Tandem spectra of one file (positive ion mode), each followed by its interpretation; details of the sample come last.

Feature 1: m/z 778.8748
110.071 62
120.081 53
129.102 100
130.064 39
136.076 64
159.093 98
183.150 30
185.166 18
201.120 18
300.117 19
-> By mass alone: 130.064 C9H8N+. Possible markers: 130.064 (indole methylene). Observed at 405 s.

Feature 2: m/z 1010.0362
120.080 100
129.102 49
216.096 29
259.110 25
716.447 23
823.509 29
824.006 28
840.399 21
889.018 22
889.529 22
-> No confident match or formula. Observed at 406 s.

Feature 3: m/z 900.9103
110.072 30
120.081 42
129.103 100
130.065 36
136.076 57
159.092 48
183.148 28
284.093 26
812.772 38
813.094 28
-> By mass alone: 130.065 C9H8N+. Possible markers: 130.065 (indole methylene). Observed at 406 s.

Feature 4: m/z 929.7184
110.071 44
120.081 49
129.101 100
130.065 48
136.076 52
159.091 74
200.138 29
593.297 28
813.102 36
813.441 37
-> By mass alone: 130.065 C9H8N+. Possible markers: 130.065 (indole methylene). Observed at 407 s.

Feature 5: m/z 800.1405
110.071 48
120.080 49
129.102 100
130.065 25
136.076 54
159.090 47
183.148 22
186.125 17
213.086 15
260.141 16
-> By mass alone: 130.065 C9H8N+. Possible markers: 130.065 (indole methylene). Observed at 407 s.

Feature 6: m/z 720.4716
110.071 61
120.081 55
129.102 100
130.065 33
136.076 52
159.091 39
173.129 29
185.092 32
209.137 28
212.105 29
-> By mass alone: 130.065 C9H8N+. Possible markers: 130.065 (indole methylene). Observed at 407 s.

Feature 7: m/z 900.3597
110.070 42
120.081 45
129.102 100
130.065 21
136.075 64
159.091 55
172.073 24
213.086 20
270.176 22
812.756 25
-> By mass alone: 130.065 C9H8N+. Possible markers: 130.065 (indole methylene). Observed at 408 s.

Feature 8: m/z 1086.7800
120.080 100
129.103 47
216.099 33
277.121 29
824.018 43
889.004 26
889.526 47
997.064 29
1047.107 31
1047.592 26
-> Unassigned. Observed at 409 s.

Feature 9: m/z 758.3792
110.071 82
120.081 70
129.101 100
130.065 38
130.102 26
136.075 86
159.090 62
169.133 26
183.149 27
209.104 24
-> By mass alone: 130.065 C9H8N+. Possible markers: 130.065 (indole methylene). Observed at 409 s.

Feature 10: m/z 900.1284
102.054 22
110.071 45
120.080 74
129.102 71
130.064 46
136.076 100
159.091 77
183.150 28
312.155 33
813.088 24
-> By mass alone: 159.091 C10H11N2+, 136.076 C8H10NO+, 102.054 C4H8NO2+. Possible markers: 159.091 (tryptophan immonium), 136.076 (tyrosine immonium). Observed at 410 s.

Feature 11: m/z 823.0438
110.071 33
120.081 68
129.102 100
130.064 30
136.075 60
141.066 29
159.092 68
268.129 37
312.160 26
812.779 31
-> Not annotated. Observed at 411 s.

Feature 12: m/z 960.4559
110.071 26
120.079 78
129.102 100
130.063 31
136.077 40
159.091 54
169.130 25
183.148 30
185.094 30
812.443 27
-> Unassigned. Observed at 412 s.

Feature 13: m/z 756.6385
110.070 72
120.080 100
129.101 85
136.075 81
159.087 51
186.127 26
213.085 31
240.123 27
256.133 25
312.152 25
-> No confident match or formula. Observed at 413 s.

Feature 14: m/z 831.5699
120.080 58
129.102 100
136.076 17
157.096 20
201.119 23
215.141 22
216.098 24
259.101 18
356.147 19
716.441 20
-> By mass alone: 136.076 C8H10NO+. Possible markers: 136.076 (tyrosine immonium). Observed at 423 s.

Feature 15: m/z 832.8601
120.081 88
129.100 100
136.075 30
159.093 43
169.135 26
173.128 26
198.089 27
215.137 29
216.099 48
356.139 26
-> No confident match or formula. Observed at 423 s.

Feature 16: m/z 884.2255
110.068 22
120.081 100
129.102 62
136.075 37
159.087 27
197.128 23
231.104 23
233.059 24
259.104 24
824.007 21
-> Unassigned. Observed at 423 s.

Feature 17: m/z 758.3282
110.070 62 C5H8N3+
120.080 64
129.101 100
130.064 29 C9H8N+
132.083 43
136.076 60 C8H10NO+
159.090 94 C10H11N2+
186.123 36 C8H16N3O2+
260.144 30
468.237 29
-> Best ion formula, uncertain: C42H44N7O7+. Confidence 0.58. Observed at 425 s.
Structure candidates for C42H43N7O7 [M+H]+, most likely first: NC(Cc1ccccc1)C(=O)NC(Cc1ccc(O)cc1)C(=O)NC(Cc1c[nH]c2ccccc12)C(=O)NCC(=O)NC(Cc1c[nH]c2ccccc12)C(=O)O, p=0.32 | not listed, p=0.68

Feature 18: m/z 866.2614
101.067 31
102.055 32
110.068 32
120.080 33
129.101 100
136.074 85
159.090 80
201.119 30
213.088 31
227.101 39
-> By mass alone: 102.055 C4H8NO2+. Observed at 426 s.

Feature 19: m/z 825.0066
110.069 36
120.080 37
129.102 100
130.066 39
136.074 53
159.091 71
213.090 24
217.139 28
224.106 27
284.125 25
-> By mass alone: 159.091 C10H11N2+, 130.066 C9H8N+. Possible markers: 159.091 (tryptophan immonium), 130.066 (indole methylene). Observed at 427 s.

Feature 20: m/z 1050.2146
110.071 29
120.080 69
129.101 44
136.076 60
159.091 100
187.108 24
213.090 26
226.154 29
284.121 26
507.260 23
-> Unassigned. Observed at 427 s.

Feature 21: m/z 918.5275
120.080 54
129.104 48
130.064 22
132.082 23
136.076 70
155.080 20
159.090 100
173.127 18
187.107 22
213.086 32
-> Not annotated. Observed at 427 s.

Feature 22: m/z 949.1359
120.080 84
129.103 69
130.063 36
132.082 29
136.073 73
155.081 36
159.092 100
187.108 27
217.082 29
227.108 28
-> Not annotated. Observed at 428 s.

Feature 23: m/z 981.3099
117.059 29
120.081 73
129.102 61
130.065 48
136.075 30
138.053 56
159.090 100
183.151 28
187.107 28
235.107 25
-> By mass alone: 130.065 C9H8N+. Possible markers: 130.065 (indole methylene). Observed at 429 s.

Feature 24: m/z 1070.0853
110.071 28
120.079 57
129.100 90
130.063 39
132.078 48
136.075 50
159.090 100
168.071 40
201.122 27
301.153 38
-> No confident match or formula. Observed at 430 s.

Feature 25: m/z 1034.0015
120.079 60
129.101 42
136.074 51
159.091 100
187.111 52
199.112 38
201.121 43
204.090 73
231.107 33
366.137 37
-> Not annotated. Observed at 430 s.

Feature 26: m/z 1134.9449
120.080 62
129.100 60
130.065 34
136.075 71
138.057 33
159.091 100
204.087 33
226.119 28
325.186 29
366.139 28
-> By mass alone: 130.065 C9H8N+. Possible markers: 130.065 (indole methylene). Observed at 431 s.

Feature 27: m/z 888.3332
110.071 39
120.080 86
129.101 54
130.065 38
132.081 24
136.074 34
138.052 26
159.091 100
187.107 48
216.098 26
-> By mass alone: 132.081 C9H10N+, 130.065 C9H8N+. Possible markers: 130.065 (indole methylene). Observed at 431 s.

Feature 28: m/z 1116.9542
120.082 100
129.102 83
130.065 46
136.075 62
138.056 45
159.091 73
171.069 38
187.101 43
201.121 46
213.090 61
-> By mass alone: 138.056 C7H8NO2+, 130.065 C9H8N+. Possible markers: 130.065 (indole methylene). Observed at 432 s.

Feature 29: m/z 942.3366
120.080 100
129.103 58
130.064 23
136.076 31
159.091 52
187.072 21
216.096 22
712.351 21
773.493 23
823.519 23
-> Unknown. Observed at 432 s.

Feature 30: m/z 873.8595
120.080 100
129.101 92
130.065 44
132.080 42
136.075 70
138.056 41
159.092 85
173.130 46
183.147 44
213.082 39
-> By mass alone: 132.080 C9H10N+, 130.065 C9H8N+. Possible markers: 130.065 (indole methylene). Observed at 433 s.

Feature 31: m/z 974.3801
120.081 51
129.102 49
130.065 30 C9H8N+
136.077 53
138.054 42 C7H8NO2+
159.092 100 C10H11N2+
204.086 31
230.115 30
266.120 31
574.356 29
-> Best ion formula, uncertain: C45H56N11O12S+. Confidence 0.58. Observed at 433 s.

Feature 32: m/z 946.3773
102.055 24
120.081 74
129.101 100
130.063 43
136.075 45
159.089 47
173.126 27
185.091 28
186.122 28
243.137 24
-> By mass alone: 102.055 C4H8NO2+. Observed at 434 s.

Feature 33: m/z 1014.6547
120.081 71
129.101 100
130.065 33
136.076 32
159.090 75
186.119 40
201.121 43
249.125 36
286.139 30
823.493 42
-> By mass alone: 136.076 C8H10NO+, 130.065 C9H8N+. Possible markers: 136.076 (tyrosine immonium), 130.065 (indole methylene). Observed at 435 s.

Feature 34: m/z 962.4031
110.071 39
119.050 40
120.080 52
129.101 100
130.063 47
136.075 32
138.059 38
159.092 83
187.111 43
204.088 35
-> Unassigned. Observed at 435 s.

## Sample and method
Organism or sample type: Homo sapiens
Mass spectrometer: maXis
Study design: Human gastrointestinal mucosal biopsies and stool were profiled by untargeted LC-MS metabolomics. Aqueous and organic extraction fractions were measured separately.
Run details: material: gastrointestinal mucosal biopsy or stool; method: aqueous extract, maXis
Title: Human dataset
